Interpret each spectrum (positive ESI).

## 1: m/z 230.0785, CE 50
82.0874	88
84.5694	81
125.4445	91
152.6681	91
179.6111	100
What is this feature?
The ion is C8H17KNO4+. Another ion of the same compound would help confirm this. Much of the strong signal is not assigned to this ion. It comes off at 461 s.

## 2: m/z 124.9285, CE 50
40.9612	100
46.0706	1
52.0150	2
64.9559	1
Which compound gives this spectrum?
Likely inorganic or metal-containing ion. Estimated probability 0.65. The spectrum may be mixed. It comes off at 461 s.

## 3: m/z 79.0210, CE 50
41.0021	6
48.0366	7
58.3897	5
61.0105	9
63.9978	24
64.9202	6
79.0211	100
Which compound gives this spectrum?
Tentatively Dimethyl sulfoxide, C[S+](C)[O-] or a related isomer (C2H6OS, [M+H]+). Estimated probability 0.64. It comes off at 462 s.
Ranked candidates for C2H6OS [M+H]+: Dimethyl sulfoxide, C[S+](C)[O-]: 0.48 | 2-Mercaptoethanol, OCCS: 0.10 | other: 0.42
Peak formulas, by exact mass: 61.0105: C2H5S+ (H2O lost) | 79.0211: C2H7OS+ (precursor)

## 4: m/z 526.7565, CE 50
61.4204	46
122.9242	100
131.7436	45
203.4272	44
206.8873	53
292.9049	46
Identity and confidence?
Likely inorganic or metal-containing ion. A better scan would help confirm this. Estimated probability 0.78. It comes off at 462 s.

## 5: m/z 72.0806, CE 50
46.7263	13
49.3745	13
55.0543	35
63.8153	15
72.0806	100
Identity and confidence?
The ion is C4H10N+. A better scan would help confirm this. It comes off at 462 s.

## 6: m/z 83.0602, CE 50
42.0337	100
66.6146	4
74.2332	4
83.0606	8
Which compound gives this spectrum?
The ion is C4H7N2+. A better scan would help confirm this. Estimated probability 0.97. It comes off at 463 s.
Peak formulas, by exact mass: 42.0337: C2H4N+ (C2H3N lost) | 83.0606: C4H7N2+ (precursor)

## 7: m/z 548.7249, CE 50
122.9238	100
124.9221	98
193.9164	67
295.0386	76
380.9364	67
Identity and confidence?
Likely inorganic or metal-containing ion. Estimated probability 0.65. It comes off at 463 s.

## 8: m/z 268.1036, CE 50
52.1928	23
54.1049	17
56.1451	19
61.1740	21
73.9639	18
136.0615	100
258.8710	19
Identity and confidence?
Likely formula C10H13N5O4 ([M+H]+, ion C10H14N5O4+). Much of the strong signal is not assigned to this ion. It comes off at 463 s.

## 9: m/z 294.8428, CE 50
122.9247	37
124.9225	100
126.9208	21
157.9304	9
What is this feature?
Likely inorganic or metal-containing ion. Estimated probability 0.80. It comes off at 464 s.

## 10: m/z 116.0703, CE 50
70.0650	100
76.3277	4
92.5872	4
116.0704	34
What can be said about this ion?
Likely formula C5H9NO2 ([M+H]+, ion C5H10NO2+). Likely class: Carboxylic acids and derivatives. A better scan would help confirm this. Estimated probability 0.78. It comes off at 464 s.
Ranked candidates for C5H9NO2 [M+H]+: Proline, O=C(O)C1CCCN1: 0.33 | other: 0.67
Peak formulas, by exact mass: 70.0650: C4H8N+ (CH2O2 lost) | 116.0704: C5H10NO2+ (precursor)

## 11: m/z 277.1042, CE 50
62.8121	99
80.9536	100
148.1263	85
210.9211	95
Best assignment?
Best ion formula, uncertain: C10H22KO6+. Another ion of the same compound would help confirm this. Much of the strong signal is not assigned to this ion. It comes off at 464 s.

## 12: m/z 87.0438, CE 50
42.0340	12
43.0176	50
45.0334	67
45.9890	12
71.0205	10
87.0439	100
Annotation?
The ion is C4H7O2+. Estimated probability 0.98. It comes off at 464 s.
Ranked candidates for C4H8O3 [M+H-H2O]+: 3-hydroxybutyric acid, CC(O)CC(=O)O: 0.22 | other: 0.78
Peak formulas, by exact mass: 43.0176: C2H3O+ (C2H4O lost) | 45.0334: C2H5O+ (C2H2O lost) | 87.0439: C4H7O2+ (precursor)

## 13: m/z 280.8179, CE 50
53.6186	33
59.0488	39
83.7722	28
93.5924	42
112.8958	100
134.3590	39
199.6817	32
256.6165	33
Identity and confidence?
Likely inorganic or metal-containing ion. A better scan would help confirm this. Estimated probability 0.78. It comes off at 464 s.

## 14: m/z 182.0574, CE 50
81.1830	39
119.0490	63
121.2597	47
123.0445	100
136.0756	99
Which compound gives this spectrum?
Best ion formula, uncertain: C7H13KNO2+. Another ion of the same compound would help confirm this. Much of the strong signal is not assigned to this ion. The spectrum may be mixed. It comes off at 464 s.

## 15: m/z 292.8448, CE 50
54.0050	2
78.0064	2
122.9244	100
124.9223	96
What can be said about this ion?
Likely inorganic or metal-containing ion. A better scan would help confirm this. Estimated probability 0.78. It comes off at 464 s.

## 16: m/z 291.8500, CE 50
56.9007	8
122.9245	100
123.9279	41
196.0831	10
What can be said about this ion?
Likely inorganic or metal-containing ion. Estimated probability 0.65. It comes off at 465 s.

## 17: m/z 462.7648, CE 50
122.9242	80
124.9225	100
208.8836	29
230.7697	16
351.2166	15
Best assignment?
Likely inorganic or metal-containing ion. Estimated probability 0.80. It comes off at 465 s.

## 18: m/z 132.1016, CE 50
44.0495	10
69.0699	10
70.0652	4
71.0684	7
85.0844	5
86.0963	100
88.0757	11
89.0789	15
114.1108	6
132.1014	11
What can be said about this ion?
Likely formula C6H13NO2 ([M+H]+, ion C6H14NO2+). Likely class: Carboxylic acids and derivatives. Estimated probability 0.89. It comes off at 465 s.
Ranked candidates for C6H13NO2 [M+H]+: Isoleucine, CCC(C)C(N)C(=O)O: 0.16 | other: 0.84
Peak formulas, by exact mass: 44.0495: C2H6N+ (C4H8O2 lost) | 69.0699: C5H9+ (CH5NO2 lost) | 70.0652: C4H8N+ (C2H6O2 lost) | 86.0963: C5H12N+ (CH2O2 lost) | 88.0757: C4H10NO+ (C2H4O lost) | 132.1014: C6H14NO2+ (precursor)

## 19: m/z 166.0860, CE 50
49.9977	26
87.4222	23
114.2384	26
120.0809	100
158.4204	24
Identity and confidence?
Likely formula C9H11NO2 ([M+H]+, ion C9H12NO2+). A better scan would help confirm this. Estimated probability 0.84. It comes off at 465 s.
Ranked candidates for C9H11NO2 [M+H]+: Phenylalanine, NC(Cc1ccccc1)C(=O)O: 0.13 | other: 0.87
Peak formulas, by exact mass: 120.0809: C8H10N+ (CH2O2 lost)

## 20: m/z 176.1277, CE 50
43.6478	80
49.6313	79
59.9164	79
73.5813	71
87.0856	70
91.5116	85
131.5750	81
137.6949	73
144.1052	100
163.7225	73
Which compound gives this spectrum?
Best ion formula, uncertain: C8H18NO3+. Much of the strong signal is not assigned to this ion. It comes off at 465 s.

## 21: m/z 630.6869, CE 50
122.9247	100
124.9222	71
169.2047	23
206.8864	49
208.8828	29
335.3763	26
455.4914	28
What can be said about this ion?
Likely inorganic or metal-containing ion. Estimated probability 0.80. It comes off at 465 s.

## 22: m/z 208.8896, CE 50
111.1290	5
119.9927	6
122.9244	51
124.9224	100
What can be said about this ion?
Likely inorganic or metal-containing ion. Estimated probability 0.65. The spectrum may be mixed. It comes off at 466 s.

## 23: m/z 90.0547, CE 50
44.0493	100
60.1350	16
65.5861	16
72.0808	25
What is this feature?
[M+H]+ of C3H7NO2; best candidate, uncertain: Alanine, CC(N)C(=O)O. Likely class: Carboxylic acids and derivatives. Estimated probability 0.51. It comes off at 466 s.
Ranked candidates for C3H7NO2 [M+H]+: Alanine, CC(N)C(=O)O: 0.51 | Sarcosine, CNCC(=O)O: 0.13 | other: 0.36
Peak formulas, by exact mass: 44.0493: C2H6N+ (CH2O2 lost)

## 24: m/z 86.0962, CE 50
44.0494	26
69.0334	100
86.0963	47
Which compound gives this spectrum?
The ion is C5H12N+. A better scan would help confirm this. The spectrum may be mixed. It comes off at 466 s.

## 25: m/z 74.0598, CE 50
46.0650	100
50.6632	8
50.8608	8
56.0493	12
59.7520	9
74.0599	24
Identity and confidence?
[M+H]+ of C3H7NO; best candidate, uncertain: Dimethylformamide, CN(C)C=O. Estimated probability 0.53. The spectrum may be mixed. It comes off at 466 s.
Ranked candidates for C3H7NO [M+H]+: Dimethylformamide, CN(C)C=O: 0.53 | N-Methylacetamide, CNC(C)=O: 0.13 | Aminoacetone, CC(=O)CN: 0.04 | Propanamide, CCC(N)=O: 0.03 | other: 0.27
Peak formulas, by exact mass: 46.0650: C2H8N+ (CO lost) | 56.0493: C3H6N+ (H2O lost) | 74.0599: C3H8NO+ (precursor)

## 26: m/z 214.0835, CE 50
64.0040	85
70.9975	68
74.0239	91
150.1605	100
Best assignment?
Best ion formula, uncertain: C8H17KNO3+. Another ion of the same compound would help confirm this. It comes off at 466 s.

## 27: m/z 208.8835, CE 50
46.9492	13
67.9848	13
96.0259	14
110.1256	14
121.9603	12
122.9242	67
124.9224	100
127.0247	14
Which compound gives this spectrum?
Likely inorganic or metal-containing ion. Estimated probability 0.65. It comes off at 466 s.

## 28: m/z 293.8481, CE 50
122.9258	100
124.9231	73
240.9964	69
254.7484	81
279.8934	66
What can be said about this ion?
Likely inorganic or metal-containing ion. Estimated probability 0.65. It comes off at 466 s.

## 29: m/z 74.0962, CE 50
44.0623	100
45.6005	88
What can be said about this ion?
The ion is C4H12N+. Likely class: Organonitrogen compounds. A better scan would help confirm this. Estimated probability 0.93. It comes off at 467 s.

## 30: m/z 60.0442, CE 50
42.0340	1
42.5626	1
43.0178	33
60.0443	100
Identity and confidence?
The ion is C2H6NO+. Likely class: Carboximidic acids and derivatives. Estimated probability 1.00. The spectrum may be mixed. It comes off at 467 s.
Peak formulas, by exact mass: 42.0340: C2H4N+ (H2O lost) | 43.0178: C2H3O+ (NH3 lost) | 60.0443: C2H6NO+ (precursor)

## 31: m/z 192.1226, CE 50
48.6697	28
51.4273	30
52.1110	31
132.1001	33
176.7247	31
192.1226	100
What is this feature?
The ion is C8H18NO4+. A better scan would help confirm this. Much of the strong signal is not assigned to this ion. It comes off at 467 s.

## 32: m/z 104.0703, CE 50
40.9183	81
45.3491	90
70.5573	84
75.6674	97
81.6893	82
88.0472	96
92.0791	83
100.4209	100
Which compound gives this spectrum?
Best ion formula, uncertain: C4H10NO2+. Much of the strong signal is not assigned to this ion. It comes off at 467 s.

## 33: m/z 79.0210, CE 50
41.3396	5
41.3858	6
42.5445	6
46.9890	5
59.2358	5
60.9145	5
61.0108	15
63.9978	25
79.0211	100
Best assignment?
Tentatively Dimethyl sulfoxide, C[S+](C)[O-] or a related isomer (C2H6OS, [M+H]+). Estimated probability 0.64. It comes off at 467 s.
Ranked candidates for C2H6OS [M+H]+: Dimethyl sulfoxide, C[S+](C)[O-]: 0.48 | 2-Mercaptoethanol, OCCS: 0.10 | other: 0.42
Peak formulas, by exact mass: 61.0108: C2H5S+ (H2O lost) | 79.0211: C2H7OS+ (precursor)

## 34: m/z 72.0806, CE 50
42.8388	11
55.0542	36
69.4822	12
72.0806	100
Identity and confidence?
The ion is C4H10N+. A better scan would help confirm this. Estimated probability 0.98. It comes off at 468 s.
Peak formulas, by exact mass: 55.0542: C4H7+ (NH3 lost) | 72.0806: C4H10N+ (precursor)

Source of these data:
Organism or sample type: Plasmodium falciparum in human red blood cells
Mass spectrometer: Thermo Orbitrap Exploris 240
Time: 12 h
Material: red blood cells
Health: infected
Dose: 41 µM
Strain: PfD7-GFP
Sample: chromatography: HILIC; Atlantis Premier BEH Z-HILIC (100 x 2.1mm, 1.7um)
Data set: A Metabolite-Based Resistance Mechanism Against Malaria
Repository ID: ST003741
